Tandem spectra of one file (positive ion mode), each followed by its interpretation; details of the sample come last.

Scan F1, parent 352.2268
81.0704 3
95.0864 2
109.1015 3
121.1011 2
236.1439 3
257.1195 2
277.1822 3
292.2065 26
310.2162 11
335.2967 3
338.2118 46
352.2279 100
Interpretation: Neutral losses: C2H2O to 310.2162, C2H4O2 to 292.2065. Ion C23H30NO2+, likely [M+H]+ of C23H29NO2; structure open. RT = 674 s

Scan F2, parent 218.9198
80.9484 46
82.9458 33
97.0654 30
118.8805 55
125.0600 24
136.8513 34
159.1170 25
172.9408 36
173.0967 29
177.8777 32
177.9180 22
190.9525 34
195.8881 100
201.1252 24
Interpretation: Not annotated. RT = 35 s

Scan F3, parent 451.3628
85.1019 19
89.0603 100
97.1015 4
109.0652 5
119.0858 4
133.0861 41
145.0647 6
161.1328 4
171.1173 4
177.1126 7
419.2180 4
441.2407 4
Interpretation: [M+H]+ of C24H50O7; a weak lead is Hexaethylene glycol monododecyl ether, CCCCCCCCCCCCOCCOCCOCCOCCOCCOCCO or something close to it. Likely class: Organooxygen compounds. RT = 652 s.
Candidates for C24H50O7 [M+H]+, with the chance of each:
  Hexaethylene glycol monododecyl ether, CCCCCCCCCCCCOCCOCCOCCOCCOCCOCCO, p=0.54
  something else, p=0.46

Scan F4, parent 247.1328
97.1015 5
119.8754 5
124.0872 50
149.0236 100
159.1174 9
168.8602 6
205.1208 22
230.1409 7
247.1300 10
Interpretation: Low-mass fragments fit 159.1174 C12H15+, 124.0872 C6H10N3+, 97.1015 C7H13+. RT = 680 s

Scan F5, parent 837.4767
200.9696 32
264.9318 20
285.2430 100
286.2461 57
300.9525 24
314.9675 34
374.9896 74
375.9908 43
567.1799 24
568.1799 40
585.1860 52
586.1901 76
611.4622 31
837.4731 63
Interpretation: No annotation. RT = 784 s

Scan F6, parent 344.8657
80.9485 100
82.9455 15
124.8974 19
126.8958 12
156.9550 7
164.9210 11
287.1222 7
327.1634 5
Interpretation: Likely inorganic or metal-containing ion. RT = 36 s

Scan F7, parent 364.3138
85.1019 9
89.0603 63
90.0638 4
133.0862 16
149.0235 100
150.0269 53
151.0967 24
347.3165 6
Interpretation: Ion formula probably C20H43O5+. The selected precursor is its M+1 isotope peak. RT = 681 s

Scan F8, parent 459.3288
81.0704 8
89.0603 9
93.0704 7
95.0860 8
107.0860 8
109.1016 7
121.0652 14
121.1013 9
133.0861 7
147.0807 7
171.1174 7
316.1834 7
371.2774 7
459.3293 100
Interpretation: Ion C23H48NaO7+, likely [M+Na]+ of C23H48O7; structure open. Likely class: Organooxygen compounds. This ion alone may not settle the call. RT = 638 s

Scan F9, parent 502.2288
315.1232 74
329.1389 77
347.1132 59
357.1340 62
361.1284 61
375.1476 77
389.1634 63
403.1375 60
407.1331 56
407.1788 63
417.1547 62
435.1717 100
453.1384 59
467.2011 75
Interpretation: Ion formula probably C23H36NO11+. This ion alone may not settle the call. RT = 398 s

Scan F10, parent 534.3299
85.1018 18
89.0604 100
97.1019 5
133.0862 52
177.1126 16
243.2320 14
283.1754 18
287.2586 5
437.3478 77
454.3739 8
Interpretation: Ion formula probably C23H52NO10S+. A better scan would help confirm this. RT = 631 s.
Candidates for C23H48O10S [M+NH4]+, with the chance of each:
  CCCCCCCCCCCOCCOCCOCCOCCOCCOCCOS(=O)(=O)O (in silico), p=0.12
  something else, p=0.88

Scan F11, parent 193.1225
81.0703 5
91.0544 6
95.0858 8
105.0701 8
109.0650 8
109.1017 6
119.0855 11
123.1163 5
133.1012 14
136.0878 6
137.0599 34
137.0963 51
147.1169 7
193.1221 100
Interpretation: Neutral losses: CH2O2 to 147.1169, C4H8 to 137.0599, C2H4O2 to 133.1012. Ion C12H17O2+, likely [M+H]+ of C12H16O2; structure open. RT = 633 s

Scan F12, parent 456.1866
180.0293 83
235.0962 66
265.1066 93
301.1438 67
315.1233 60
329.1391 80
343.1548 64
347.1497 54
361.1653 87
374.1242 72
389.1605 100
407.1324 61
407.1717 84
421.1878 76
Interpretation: Ion formula probably C21H30NO10+. RT = 455 s

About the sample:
Source given for the study: environmental samples
Instrument: Q Exactive
Preparation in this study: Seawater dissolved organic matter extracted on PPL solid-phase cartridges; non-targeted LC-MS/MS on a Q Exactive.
Extract: PPL solid-phase extraction
Setting: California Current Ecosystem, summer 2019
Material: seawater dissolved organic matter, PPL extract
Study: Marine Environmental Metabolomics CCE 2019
